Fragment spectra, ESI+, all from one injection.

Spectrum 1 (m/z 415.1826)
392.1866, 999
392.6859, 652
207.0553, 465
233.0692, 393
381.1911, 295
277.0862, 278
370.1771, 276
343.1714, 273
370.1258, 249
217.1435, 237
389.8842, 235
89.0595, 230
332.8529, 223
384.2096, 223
Mass differences fit C2H7N to 370.1258. By mass alone: 89.0595 C4H9O2+. Often a marker: 89.0595 (polyethylene glycol unit); isomers are possible. Eluted at 3.2 min.

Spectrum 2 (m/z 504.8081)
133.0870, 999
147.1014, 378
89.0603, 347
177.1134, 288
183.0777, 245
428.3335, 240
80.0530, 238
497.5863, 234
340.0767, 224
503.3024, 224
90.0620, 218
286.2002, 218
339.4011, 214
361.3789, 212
By mass alone: 89.0603 C4H9O2+. Often a marker: 89.0603 (polyethylene glycol unit); isomers are possible. Eluted at 4.3 min.

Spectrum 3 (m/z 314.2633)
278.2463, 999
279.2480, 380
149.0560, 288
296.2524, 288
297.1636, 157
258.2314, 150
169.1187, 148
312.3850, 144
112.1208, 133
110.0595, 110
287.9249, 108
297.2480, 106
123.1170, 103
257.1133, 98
Mass differences fit H2O to 296.2524. Eluted at 4.5 min.

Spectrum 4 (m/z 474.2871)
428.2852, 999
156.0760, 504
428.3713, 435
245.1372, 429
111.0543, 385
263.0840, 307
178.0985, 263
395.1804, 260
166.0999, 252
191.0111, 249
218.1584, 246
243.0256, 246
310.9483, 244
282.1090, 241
Mass differences fit CH2O2 to 428.2852. Eluted at 4.5 min.

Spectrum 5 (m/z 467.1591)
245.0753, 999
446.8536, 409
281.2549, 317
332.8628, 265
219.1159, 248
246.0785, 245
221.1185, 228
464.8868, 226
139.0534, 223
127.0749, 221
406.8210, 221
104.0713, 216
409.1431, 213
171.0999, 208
By mass alone: 104.0713 C4H10NO2+. Eluted at 4.7 min.

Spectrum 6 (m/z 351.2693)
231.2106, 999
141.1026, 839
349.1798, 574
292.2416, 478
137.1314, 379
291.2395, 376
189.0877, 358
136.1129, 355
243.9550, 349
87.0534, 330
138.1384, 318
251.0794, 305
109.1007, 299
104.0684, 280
By mass alone: 136.1129 C9H14N+. Eluted at 5.4 min.

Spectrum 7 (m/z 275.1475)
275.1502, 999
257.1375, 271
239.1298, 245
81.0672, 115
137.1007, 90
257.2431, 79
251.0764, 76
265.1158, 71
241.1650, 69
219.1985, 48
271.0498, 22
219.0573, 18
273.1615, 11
Candidate ion formulas, none certain: C12H20N4NaO2+, score 0.10. Mass differences fit H2O to 257.1375. Eluted at 6.3 min.

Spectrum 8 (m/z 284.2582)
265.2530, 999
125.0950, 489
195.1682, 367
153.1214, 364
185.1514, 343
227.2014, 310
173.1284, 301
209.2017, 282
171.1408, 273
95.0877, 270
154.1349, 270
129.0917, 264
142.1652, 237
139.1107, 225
Tentative composition C17H34NO2+. Much of the strong signal is not assigned to this ion. Eluted at 6.4 min.

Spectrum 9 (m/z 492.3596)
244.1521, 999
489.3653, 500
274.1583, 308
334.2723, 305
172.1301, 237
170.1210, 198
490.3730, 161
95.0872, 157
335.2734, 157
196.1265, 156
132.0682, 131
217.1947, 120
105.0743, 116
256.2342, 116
By mass alone: 95.0872 C7H11+. Eluted at 6.9 min.

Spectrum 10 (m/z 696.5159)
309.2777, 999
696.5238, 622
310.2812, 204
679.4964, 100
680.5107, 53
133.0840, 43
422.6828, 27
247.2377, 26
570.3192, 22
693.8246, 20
Tentatively CCCCCCCCC=CCCCCCCCC(=O)OCCOCCOCCOCCOCCOCCOCCOCCOCCO or a related isomer (C36H70O11, [M+NH4]+). Eluted at 7.7 min.
Chance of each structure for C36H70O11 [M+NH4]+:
CCCCCCCCC=CCCCCCCCC(=O)OCCOCCOCCOCCOCCOCCOCCOCCOCCO (0.66)
other (0.34)
Peak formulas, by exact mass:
696.5238 C36H74NO11+ (precursor)
679.4964 C36H71O11+ loss of NH3
309.2777 C20H37O2+

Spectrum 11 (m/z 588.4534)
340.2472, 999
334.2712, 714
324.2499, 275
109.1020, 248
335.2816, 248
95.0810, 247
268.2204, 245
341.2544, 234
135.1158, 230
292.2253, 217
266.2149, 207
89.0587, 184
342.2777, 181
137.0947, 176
By mass alone: 109.1020 C8H13+, 89.0587 C4H9O2+. Often a marker: 89.0587 (polyethylene glycol unit); isomers are possible. Eluted at 8.2 min.

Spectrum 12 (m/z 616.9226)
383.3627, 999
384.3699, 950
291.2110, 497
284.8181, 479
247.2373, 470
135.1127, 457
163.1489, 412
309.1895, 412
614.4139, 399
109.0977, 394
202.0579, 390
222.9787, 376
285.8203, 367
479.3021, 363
By mass alone: 163.1489 C12H19+. Eluted at 9.3 min.

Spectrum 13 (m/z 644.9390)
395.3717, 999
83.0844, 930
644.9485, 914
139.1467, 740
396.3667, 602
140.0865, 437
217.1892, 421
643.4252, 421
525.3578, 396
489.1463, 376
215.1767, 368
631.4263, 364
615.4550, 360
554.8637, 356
By mass alone: 139.1467 C10H19+, 83.0844 C6H11+. Eluted at 9.4 min.

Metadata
Organism: Homo sapiens
Instrument: maXis
This injection: clinical group: healthy; material: facial skin swab; method: C18 reverse phase, ESI positive, maXis; extract: ethanol-water 1:1
Data set: Shiseido skin samples
